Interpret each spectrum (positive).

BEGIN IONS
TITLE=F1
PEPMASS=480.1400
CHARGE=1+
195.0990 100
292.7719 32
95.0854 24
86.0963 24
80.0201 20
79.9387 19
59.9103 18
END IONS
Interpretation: Small ions: 95.0854 C7H11+, 86.0963 C5H12N+. Possible markers: 86.0963 (leucine or isoleucine immonium). No formula scored well. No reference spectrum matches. Observed at 8.4 min.

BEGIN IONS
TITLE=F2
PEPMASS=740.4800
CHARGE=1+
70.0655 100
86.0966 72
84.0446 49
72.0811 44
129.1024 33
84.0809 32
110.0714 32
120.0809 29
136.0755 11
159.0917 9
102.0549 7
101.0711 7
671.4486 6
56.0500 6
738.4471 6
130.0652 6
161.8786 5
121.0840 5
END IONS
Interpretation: Small ions: 129.1024 C6H13N2O+, 120.0809 C8H10N+, 110.0714 C5H8N3+, 86.0966 C5H12N+, 84.0809 C5H10N+, 84.0446 C4H6NO+, 72.0811 C4H10N+, 70.0655 C4H8N+. Possible markers: 120.0809 (phenylalanine immonium), 110.0714 (histidine immonium), 86.0966 (leucine or isoleucine immonium). No formula scored well. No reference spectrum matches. Observed at 4.5 min.

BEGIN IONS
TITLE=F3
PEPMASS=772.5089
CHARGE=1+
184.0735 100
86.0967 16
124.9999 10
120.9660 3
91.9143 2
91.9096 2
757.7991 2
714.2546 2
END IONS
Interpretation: Tentative composition C41H75NO10P+. Likely class: Glycerophospholipids. Observed at 8.4 min.

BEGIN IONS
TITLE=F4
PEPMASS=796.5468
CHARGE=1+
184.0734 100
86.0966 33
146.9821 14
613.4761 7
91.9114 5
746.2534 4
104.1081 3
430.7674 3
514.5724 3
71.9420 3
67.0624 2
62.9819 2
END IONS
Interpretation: Ion C44H79NO9P+, likely [M+H]+ of C44H78NO9P; structure open. Likely class: Glycerophospholipids. Observed at 8.2 min.

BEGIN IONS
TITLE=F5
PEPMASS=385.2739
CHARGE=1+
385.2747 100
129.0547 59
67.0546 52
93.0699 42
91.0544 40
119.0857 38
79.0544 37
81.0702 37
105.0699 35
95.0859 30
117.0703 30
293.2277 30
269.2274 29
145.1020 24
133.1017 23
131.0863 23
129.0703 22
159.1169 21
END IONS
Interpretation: Tentatively the lipid MG 22:6 (C25H38O4, [M+H-H2O]+). Observed at 7.3 min.

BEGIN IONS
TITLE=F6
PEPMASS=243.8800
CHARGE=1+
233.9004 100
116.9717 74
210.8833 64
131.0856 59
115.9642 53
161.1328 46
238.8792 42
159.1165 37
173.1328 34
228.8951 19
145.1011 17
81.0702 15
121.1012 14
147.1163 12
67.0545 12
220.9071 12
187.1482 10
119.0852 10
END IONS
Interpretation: Reads as inorganic or metal-containing ion. Observed at 6.9 min.

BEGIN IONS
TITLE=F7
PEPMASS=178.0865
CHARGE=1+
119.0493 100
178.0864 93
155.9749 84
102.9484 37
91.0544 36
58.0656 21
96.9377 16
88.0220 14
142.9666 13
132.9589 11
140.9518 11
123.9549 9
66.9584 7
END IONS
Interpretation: The ion is C10H12NO2+. Observed at 3.8 min.

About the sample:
Species: Mus musculus
Instrument: Q Exactive
Extract: methanol-water (1:1)
Sex: female
Material: adrenal gland
Method: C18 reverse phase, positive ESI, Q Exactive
Title: ABX 3D Mouse Plates 17-21
Tags: Antibiotics, mouse models
